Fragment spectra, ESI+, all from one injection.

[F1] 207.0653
84.9602(37)
91.0547(16) C7H7+
93.0350(8)
93.0704(13) C7H9+
95.0496(8) C6H7O+
99.0444(6) C5H7O2+
102.9705(7)
103.0547(5) C8H7+
106.0416(12) C7H6O+•
107.0859(8) C8H11+ loss of C3O4
109.0651(8) C7H9O+ loss of C4H2O3
119.0493(22) C8H7O+ loss of C3H4O3
119.0872(7)
121.0650(24) C8H9O+ loss of C3H2O3
121.1013(6)
123.0820(13)
125.0600(7) C7H9O2+ loss of C4H2O2
125.9862(7)
133.1011(7)
136.0519(8) C8H8O2+•
143.9967(13)
147.0440(25) C9H7O2+ loss of C2H4O2
147.0804(5)
149.0597(36) C9H9O2+ loss of C2H2O2
149.0960(18)
151.0753(17) C9H11O2+ loss of C2O2
151.1118(6)
153.0909(7)
164.0466(25) C9H8O3+•
174.0314(5) C10H6O3+•
177.0546(19) C10H9O3+ loss of CH2O
179.0701(34) C10H11O3+ loss of CO
180.0738(5)
181.0863(6)
192.0418(11) C10H8O4+•
207.0651(100) C11H11O4+ precursor
ID: Tentative composition C11H11O4+. RT = 4.3 min

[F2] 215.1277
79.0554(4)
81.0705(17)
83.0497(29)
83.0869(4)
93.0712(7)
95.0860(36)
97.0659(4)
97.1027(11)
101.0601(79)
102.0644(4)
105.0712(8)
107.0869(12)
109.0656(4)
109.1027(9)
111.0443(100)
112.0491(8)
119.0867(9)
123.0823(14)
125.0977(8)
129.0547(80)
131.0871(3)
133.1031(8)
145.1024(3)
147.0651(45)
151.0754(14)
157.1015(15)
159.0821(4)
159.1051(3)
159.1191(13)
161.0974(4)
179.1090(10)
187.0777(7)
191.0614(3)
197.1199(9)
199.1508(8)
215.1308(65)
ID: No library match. Candidate ion formulas, none certain: C11H19O4+ 0.94. If right, neutral C11H18O4, [M+H]+. Assuming C11H19O4+: fragment formulas: 151.0754 C9H11O2+, 147.0651 C6H11O4+, 129.0547 C6H9O3+, 111.0443 C6H7O2+, 101.0601 C5H9O2+, 95.0860 C7H11+, 83.0497 C5H7O+, 81.0705 C6H9+. Precursor loses C5H8 to 147.0651. RT = 3.8 min

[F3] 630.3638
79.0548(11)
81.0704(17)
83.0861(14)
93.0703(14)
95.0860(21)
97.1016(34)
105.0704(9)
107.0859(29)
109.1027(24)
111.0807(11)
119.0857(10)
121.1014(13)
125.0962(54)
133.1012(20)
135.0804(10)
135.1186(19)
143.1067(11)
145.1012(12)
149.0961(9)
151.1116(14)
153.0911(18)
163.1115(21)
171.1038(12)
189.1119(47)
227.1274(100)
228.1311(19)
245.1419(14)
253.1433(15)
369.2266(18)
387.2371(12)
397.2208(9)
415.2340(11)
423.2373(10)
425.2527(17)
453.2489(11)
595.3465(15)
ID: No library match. Formula: undetermined. Fragments with one fitting formula: 149.0961 C10H13O+, 145.1012 C11H13+, 143.1067 C8H15O2+, 133.1012 C10H13+, 119.0857 C9H11+, 111.0807 C7H11O+, 107.0859 C8H11+, 105.0704 C8H9+, 97.1016 C7H13+, 95.0860 C7H11+, 93.0703 C7H9+, 83.0861 C6H11+, 81.0704 C6H9+, 79.0548 C6H7+. RT = 5.1 min

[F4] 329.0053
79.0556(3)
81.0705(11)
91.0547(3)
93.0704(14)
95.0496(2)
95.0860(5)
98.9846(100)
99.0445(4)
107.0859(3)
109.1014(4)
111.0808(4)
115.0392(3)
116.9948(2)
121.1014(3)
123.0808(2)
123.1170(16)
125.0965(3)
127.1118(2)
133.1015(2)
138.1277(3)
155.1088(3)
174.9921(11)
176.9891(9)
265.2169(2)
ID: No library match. Formula: undetermined. Fragments with one fitting formula: 123.1170 C9H15+, 95.0860 C7H11+, 93.0704 C7H9+, 81.0705 C6H9+. RT = 4.7 min

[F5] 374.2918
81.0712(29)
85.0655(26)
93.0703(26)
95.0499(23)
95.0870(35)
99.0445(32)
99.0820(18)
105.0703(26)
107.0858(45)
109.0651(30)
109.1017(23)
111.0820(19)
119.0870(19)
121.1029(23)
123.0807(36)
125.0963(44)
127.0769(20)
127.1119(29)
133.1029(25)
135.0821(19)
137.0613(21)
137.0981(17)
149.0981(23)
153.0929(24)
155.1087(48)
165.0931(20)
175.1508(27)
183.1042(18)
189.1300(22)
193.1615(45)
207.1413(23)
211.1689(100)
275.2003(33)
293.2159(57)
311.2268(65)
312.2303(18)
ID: Tentative composition C20H40NO5+. Another ion of the same compound would help confirm this. RT = 4.1 min

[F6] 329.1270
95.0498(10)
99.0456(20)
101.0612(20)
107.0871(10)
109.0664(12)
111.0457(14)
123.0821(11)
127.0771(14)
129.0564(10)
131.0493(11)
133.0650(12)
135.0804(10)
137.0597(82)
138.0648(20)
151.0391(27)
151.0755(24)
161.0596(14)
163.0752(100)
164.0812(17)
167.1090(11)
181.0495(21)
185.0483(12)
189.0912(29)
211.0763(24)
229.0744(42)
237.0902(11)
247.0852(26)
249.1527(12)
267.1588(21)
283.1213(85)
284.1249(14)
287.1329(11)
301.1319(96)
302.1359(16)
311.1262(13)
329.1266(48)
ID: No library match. Candidate ion formulas, none certain: C13H21N4O4S+ 0.09. Precursor loses CO to 301.1319, CH2O2 to 283.1213. Fragments with one fitting formula: 95.0498 C6H7O+. RT = 2.6 min

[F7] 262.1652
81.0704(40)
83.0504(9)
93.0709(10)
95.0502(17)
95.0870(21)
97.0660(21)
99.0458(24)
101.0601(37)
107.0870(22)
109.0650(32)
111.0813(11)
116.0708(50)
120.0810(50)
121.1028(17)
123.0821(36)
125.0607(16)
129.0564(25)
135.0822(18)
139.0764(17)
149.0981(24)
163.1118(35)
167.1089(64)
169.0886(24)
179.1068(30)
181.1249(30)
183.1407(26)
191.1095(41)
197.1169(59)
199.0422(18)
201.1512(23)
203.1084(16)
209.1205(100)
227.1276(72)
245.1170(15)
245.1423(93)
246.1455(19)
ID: Composition C12H24NO5+; not identified further. This scan alone may not settle the call. RT = 2.0 min

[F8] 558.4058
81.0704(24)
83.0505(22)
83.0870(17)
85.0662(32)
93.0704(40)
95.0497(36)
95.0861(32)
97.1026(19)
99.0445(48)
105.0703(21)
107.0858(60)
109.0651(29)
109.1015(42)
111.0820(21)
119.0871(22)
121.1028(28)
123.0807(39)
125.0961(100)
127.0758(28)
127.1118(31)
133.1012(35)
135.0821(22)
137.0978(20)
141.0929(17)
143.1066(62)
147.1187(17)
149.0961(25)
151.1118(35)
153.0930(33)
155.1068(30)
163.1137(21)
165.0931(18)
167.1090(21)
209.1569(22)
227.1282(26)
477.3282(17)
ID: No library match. Formula: undetermined. Fragments with one fitting formula: 155.1068 C9H15O2+, 151.1118 C10H15O+, 149.0961 C10H13O+, 133.1012 C10H13+, 127.1118 C8H15O+, 127.0758 C7H11O2+, 109.1015 C8H13+, 109.0651 C7H9O+, 107.0858 C8H11+, 105.0703 C8H9+, 99.0445 C5H7O2+, 95.0861 C7H11+, 95.0497 C6H7O+, 93.0704 C7H9+, 81.0704 C6H9+. RT = 4.4 min

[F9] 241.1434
81.0704(7) C6H9+
83.0497(6) C5H7O+
93.0704(9) C7H9+
95.0496(9) C6H7O+
95.0859(6) C7H11+
97.0651(4) C6H9O+
99.0445(100) C5H7O2+
99.0807(5) C6H11O+
100.0489(5)
101.0601(6) C5H9O2+
105.0703(5) C8H9+
107.0859(28) C8H11+
109.0651(11) C7H9O+
109.1015(4) C8H13+
111.0820(5)
119.0872(5)
121.1013(8)
123.0805(9)
125.0962(39)
127.0755(8) C7H11O2+
133.1029(11)
135.0822(6)
137.0961(10) C9H13O+
143.1066(7) C8H15O2+ loss of C5H6O2
149.0961(7) C10H13O+ loss of C3H8O3
153.0909(9) C9H13O2+ loss of C4H8O2
154.1225(7)
163.1117(6) C11H15O+ loss of C2H6O3
165.0910(11) C10H13O2+ loss of C3H8O2
183.1042(4)
196.1330(7)
205.1254(5)
207.1047(7)
207.1409(6)
223.1363(8)
241.1425(5) C13H21O4+ precursor
ID: C13H21O4+; most likely C13H20O4 as [M+H]+. No structure assigned. RT = 2.4 min.
Possible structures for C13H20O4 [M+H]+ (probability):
0.13 6,6-dimethylundecane-2,5,7,10-tetrone, CC(=O)CCC(=O)C(C)(C)C(=O)CCC(C)=O (in silico)
0.08 tridecane-2,5,9,12-tetrone, CC(=O)CCC(=O)CCCC(=O)CCC(C)=O
0.03 CC12CCC3(OO1)C(C)(C)CCC(=O)C3(C)O2
0.76 something else

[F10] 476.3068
85.0289(11) C4H5O2+
87.0446(19) C4H7O2+
89.0602(100) C4H9O2+ from *CCOCCO
90.0645(4)
97.0289(19) C5H5O2+
99.0456(3)
103.0401(3)
107.0494(27) C7H7O+
115.0392(26) C5H7O3+
123.0452(2)
127.0407(7)
131.0506(3)
131.0718(3)
133.0496(21) C5H9O4+
133.0860(72) C6H13O3+ from *CCOCCOCCO
134.0894(5)
145.0493(6) C6H9O4+
149.0599(10) C9H9O2+
149.0961(14) C10H13O+
150.0762(5) C5H12NO4+
173.0621(3)
173.0959(6) C12H13O+
177.1120(19) C8H17O4+ from *CCOCCOCCOCCO
181.0521(6)
191.1097(4)
203.0701(5) C12H11O3+
215.1108(4)
221.1422(3)
233.0839(3)
233.1213(3)
245.1213(4)
267.1574(5)
447.3552(3)
459.2790(15) C20H43O11+ loss of NH3
460.2930(4)
ID: [M+NH4]+ of C20H42O11, probably decaethylene glycol, OCCOCCOCCOCCOCCOCCOCCOCCOCCOCCO. RT = 2.3 min.
Possible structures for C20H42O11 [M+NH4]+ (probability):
0.76 decaethylene glycol, OCCOCCOCCOCCOCCOCCOCCOCCOCCOCCO
0.24 something else

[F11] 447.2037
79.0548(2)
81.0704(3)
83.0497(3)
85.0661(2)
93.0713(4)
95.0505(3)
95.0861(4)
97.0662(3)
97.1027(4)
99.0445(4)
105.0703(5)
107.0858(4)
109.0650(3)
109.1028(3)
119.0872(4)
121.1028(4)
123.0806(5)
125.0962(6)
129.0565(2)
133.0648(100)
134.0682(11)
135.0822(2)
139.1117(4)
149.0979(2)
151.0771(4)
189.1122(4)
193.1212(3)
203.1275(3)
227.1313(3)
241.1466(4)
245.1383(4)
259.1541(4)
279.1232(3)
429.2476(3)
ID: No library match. Formula: undetermined. Fragments with one fitting formula: 105.0703 C8H9+. RT = 4.2 min

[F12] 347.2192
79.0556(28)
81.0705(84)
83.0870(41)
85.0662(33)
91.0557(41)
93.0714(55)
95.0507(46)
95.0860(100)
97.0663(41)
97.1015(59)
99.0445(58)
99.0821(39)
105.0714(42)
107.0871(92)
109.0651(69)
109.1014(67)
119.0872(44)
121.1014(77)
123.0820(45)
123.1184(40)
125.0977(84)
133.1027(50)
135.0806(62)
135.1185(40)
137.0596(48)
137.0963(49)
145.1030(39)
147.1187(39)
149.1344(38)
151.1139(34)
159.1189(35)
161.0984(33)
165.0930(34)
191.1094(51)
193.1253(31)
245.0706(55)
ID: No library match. Formula: undetermined. Fragments with one fitting formula: 137.0963 C9H13O+, 109.1014 C8H13+, 109.0651 C7H9O+, 99.0445 C5H7O2+, 97.1015 C7H13+, 95.0860 C7H11+, 81.0705 C6H9+. RT = 4.9 min

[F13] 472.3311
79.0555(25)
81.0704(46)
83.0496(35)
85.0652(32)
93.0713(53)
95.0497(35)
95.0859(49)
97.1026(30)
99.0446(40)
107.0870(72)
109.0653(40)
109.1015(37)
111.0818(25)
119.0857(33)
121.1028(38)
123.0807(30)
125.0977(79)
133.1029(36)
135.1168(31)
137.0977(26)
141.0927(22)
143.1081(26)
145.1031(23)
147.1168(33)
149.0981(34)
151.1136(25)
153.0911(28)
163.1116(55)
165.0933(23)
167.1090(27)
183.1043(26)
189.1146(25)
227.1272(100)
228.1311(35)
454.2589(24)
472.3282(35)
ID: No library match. Formula: undetermined. Fragments with one fitting formula: 147.1168 C11H15+, 135.1168 C10H15+, 119.0857 C9H11+, 109.1015 C8H13+, 109.0653 C7H9O+, 99.0446 C5H7O2+, 95.0859 C7H11+, 95.0497 C6H7O+, 85.0652 C5H9O+, 83.0496 C5H7O+, 81.0704 C6H9+. RT = 4.5 min

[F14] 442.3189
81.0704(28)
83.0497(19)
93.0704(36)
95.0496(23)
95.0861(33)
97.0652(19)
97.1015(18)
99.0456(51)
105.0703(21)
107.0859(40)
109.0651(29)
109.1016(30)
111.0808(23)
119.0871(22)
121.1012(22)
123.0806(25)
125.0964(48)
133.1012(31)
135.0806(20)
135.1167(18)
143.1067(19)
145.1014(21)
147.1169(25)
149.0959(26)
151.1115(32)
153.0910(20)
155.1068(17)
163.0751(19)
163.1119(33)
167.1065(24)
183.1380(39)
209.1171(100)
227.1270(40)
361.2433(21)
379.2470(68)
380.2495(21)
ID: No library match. Formula: undetermined. Fragments with one fitting formula: 163.1119 C11H15O+, 155.1068 C9H15O2+, 147.1169 C11H15+, 145.1014 C11H13+, 143.1067 C8H15O2+, 135.1167 C10H15+, 133.1012 C10H13+, 111.0808 C7H11O+, 109.1016 C8H13+, 109.0651 C7H9O+, 107.0859 C8H11+, 105.0703 C8H9+, 97.1015 C7H13+, 97.0652 C6H9O+, 95.0861 C7H11+, 95.0496 C6H7O+, 93.0704 C7H9+, 83.0497 C5H7O+, 81.0704 C6H9+. RT = 4.3 min

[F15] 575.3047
86.0969(85) C5H12N+
101.0723(5)
102.0564(7)
123.0374(5)
123.0455(21)
133.0609(43) C4H9N2O3+
138.0928(5)
139.0407(20)
163.0411(6)
169.1351(7)
183.1155(54)
187.1440(100) C9H19N2O2+
188.1496(6)
201.1232(64) C9H17N2O3+
211.1074(47) C10H15N2O3+
215.1393(39) C10H19N2O3+
229.1182(40) C10H17N2O4+
245.0479(18)
246.1476(17)
257.0477(9)
259.0624(6)
271.0602(4)
294.1447(46) C14H20N3O4+
295.1517(9) C12H19N6O3+
312.1543(65)
313.1629(7) C12H21N6O4+
330.1652(35) C14H24N3O6+
347.1976(10) C19H27N2O4+
379.2386(6)
397.2509(7)
407.0823(10)
409.0952(6)
425.2405(31)
ID: Tentative composition C24H43N6O10+. RT = 1.6 min

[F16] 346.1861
85.0289(18) C4H5O2+
97.0288(4) C5H5O2+
107.0494(100) C7H7O+
108.0527(8)
127.0390(5) C6H7O3+
145.0494(5) C6H9O4+
149.0960(36) C10H13O+
150.0994(5)
173.0595(5) C11H9O2+
184.0566(3)
193.0626(3)
211.0751(36)
212.0785(4)
215.1065(4)
225.0908(5)
233.1156(2)
251.1064(5)
253.0856(6)
257.0952(2)
275.1043(5)
293.1157(2)
311.1265(3)
ID: [M+NH4]+ of C16H24O7; a weak lead is Rhododendrin, CC(CCc1ccc(O)cc1)OC1OC(CO)C(O)C(O)C1O or something close to it. Class: Fatty Acyls. RT = 2.2 min.
Possible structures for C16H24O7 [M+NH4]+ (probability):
0.66 Rhododendrin, CC(CCc1ccc(O)cc1)OC1OC(CO)C(O)C(O)C1O
0.06 CC(O)CCc1ccc(OC2OC(CO)C(O)C(O)C2O)cc1
0.28 something else

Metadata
Species named by the depositors: Bike
MS platform: Q Exactive
Preparation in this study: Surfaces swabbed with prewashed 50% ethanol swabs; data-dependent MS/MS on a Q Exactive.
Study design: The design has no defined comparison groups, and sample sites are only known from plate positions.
Run details: material: swab of bike, helmet or lock surface; extract: 50% ethanol swab; setting: bike and helmet surfaces
Project: Wide MS Course Human Habitat Group 1
